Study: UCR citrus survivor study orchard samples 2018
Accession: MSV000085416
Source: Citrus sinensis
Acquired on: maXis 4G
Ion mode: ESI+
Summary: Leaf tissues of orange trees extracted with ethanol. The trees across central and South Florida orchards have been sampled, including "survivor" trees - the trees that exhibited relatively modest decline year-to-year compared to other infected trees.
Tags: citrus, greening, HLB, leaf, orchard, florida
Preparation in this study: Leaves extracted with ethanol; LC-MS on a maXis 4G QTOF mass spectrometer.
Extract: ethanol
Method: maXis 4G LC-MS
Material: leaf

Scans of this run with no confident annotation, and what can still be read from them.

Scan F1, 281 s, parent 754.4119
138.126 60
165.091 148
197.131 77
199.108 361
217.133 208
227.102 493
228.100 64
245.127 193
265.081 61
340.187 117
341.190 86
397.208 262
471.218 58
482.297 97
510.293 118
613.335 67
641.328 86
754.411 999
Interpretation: No formula scored well. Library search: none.

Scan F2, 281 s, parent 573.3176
81.030 330 C3H6NaO+
125.057 323 C5H10NaO2+
133.097 54
183.099 71 C8H16NaO3+
203.179 56 C15H23+
243.174 307 C17H23O+
244.173 86
259.097 89
269.083 62
315.113 67
327.148 85
328.161 53
329.115 55 C20H18NaO3+
345.241 999
346.240 337
349.140 631 C20H22NaO4+
409.699 73
451.724 104
Interpretation: Ion formula probably C34H46NaO6+.

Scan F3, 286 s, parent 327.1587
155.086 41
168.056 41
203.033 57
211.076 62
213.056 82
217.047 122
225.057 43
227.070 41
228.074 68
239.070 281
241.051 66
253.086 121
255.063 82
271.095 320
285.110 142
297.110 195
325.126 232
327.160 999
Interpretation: Ion formula probably C20H23O4+. A better scan would help confirm this.

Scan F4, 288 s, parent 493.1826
150.137 37
153.068 39
177.051 39 C8H10NaO3+
201.120 58
214.130 38
229.091 76 C7H17O8+
250.174 64
251.067 108 C14H12NaO3+
265.086 594 C17H13O3+
266.088 225
267.103 126
269.074 54
303.049 40 C15H11O7+
339.064 39
421.321 42
432.098 44
454.480 61
493.184 999 C26H30NaO8+ precursor
Interpretation: Ion formula probably C26H30NaO8+. A better scan would help confirm this.
Structure candidates for C26H30O8 [M+Na]+, most likely first: 10% bis(2,4-dimethoxyphenyl)-(3,4,5-trimethoxyphenyl)methanol, COc1ccc(C(O)(c2cc(OC)c(OC)c(OC)c2)c2ccc(OC)cc2OC)c(OC)c1; 90% other

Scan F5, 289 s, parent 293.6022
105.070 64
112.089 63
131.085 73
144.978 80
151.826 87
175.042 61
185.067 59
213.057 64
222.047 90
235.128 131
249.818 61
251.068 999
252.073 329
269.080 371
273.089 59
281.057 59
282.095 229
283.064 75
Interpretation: No formula scored well. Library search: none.

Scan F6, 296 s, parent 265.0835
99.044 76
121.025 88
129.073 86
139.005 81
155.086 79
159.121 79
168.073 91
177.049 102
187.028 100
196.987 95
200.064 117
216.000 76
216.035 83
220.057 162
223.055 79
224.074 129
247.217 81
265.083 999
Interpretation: Composition C15H14NaO3+; not identified further. Another ion of the same compound would help confirm this.

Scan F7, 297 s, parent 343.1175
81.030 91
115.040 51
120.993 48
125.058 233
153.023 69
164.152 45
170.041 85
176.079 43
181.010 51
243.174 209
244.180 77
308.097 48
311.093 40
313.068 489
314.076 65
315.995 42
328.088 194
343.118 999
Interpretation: Ion formula probably C19H19O6+.

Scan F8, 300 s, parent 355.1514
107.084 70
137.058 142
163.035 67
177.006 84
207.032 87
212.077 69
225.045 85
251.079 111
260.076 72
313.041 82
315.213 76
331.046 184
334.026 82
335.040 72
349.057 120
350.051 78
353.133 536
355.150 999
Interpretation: Ion formula probably C19H24NaO5+. A better scan would help confirm this.

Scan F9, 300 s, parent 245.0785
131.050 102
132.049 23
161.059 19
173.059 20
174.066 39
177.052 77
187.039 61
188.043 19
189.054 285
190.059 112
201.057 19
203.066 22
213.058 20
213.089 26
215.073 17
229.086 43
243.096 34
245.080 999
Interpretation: Formula candidates: C12H14NaO4+ (61% of fragment height). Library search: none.

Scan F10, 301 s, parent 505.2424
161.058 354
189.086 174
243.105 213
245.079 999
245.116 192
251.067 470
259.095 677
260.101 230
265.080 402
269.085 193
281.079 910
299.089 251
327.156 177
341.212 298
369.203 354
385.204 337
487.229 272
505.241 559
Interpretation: Composition C27H37O9+; not identified further. A better scan would help confirm this.

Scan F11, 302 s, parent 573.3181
81.031 453 C3H6NaO+
107.086 68 C8H11+
125.057 349 C5H10NaO2+
133.101 83 C10H13+
159.033 47
163.151 124
183.060 51
183.093 63
243.172 496 C15H24NaO+
244.170 66
245.080 57 C14H13O4+
332.051 64
345.240 999 C20H34NaO3+
346.245 287
347.240 127
349.142 332 C22H21O4+
427.670 58
477.151 67
Interpretation: Ion formula probably C34H46NaO6+.

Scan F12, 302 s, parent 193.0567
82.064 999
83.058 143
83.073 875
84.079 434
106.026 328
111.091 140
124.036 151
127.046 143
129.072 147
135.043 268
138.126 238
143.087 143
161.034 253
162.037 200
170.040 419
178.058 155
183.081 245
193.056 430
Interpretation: No formula scored well. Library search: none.

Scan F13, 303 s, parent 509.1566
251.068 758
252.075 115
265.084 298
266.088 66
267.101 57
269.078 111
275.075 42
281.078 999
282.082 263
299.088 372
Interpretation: Likely metal adduct ion.

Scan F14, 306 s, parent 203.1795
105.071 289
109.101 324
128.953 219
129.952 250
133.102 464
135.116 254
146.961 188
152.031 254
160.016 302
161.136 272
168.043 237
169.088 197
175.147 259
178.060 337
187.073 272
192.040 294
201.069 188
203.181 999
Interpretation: Losses from the precursor: C5H8 to 135.116. Low-mass fragments fit 109.101 C8H13+. No formula scored well. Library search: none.

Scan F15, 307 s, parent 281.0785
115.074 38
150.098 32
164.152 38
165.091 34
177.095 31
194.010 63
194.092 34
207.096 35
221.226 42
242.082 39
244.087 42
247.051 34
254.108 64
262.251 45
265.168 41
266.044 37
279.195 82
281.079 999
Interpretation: Ion formula probably C15H14NaO4+. A better scan would help confirm this.

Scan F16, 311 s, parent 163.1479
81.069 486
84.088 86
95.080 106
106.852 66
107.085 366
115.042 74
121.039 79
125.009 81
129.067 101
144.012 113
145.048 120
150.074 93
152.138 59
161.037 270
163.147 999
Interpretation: Composition C12H19+; not identified further. A better scan would help confirm this.

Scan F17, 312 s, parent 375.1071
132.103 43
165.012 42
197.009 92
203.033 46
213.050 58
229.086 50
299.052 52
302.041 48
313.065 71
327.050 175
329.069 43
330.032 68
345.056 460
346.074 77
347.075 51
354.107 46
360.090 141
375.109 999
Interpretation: Likely formula C19H18O8 ([M+H]+, ion C19H19O8+).

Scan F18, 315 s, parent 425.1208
395.074 300 C19H16NaO8+ loss of C2H6
396.076 49
397.077 16
410.100 81
411.098 18
425.121 999 C21H22NaO8+ precursor
Interpretation: Likely formula C21H22O8 ([M+Na]+, ion C21H22NaO8+). A better scan would help confirm this.

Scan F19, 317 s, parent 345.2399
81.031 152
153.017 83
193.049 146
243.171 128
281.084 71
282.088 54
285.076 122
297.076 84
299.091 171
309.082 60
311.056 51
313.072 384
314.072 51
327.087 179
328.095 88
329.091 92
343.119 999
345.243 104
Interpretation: Composition C20H34NaO3+; not identified further. A better scan would help confirm this. Some main peaks are unassigned, so the spectrum may be mixed.

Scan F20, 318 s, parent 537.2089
229.086 194 C14H13O3+
254.081 107
259.098 130
269.985 90
277.144 83 C16H21O4+
281.081 999 C17H13O4+
282.084 71
299.089 101 C15H16NaO5+
300.090 125
307.228 80
309.123 89
311.108 69
324.129 85
331.048 80
349.068 112 C18H14NaO6+
372.691 76
427.157 71
537.213 397 C28H34NaO9+ precursor
Interpretation: Ion formula probably C28H34NaO9+. A better scan would help confirm this.

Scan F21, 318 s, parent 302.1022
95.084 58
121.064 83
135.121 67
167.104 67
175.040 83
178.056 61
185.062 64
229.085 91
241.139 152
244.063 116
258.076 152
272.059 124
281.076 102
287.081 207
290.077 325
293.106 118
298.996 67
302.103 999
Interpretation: Composition C16H16NO5+; not identified further. A better scan would help confirm this.

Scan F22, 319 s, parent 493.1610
229.091 64
251.071 254 C16H11O3+
252.067 65
263.064 41
265.083 999 C15H14NaO3+
266.088 153
267.098 185 C15H16NaO3+
269.081 71 C16H13O4+
386.111 95
Interpretation: Ion formula probably C29H26NaO6+.

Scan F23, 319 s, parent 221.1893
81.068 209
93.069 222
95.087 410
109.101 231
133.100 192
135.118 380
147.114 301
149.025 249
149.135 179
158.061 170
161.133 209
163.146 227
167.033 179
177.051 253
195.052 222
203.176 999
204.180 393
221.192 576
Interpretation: Low-mass fragments fit 109.101 C8H13+, 93.069 C7H9+. No formula scored well. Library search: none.

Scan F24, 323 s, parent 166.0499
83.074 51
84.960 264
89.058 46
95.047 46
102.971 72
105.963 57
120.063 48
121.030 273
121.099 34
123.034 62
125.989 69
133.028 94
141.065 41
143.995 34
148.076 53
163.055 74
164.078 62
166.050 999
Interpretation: Composition C8H8NO3+; not identified further. A better scan would help confirm this.

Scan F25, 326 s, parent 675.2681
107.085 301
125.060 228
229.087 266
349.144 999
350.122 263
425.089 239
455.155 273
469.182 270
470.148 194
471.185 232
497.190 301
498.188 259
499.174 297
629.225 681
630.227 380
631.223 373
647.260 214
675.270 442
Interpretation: Losses from the precursor: C2H6O to 629.225. Low-mass fragments fit 125.060 C7H9O2+, 107.085 C8H11+. No formula scored well. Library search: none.
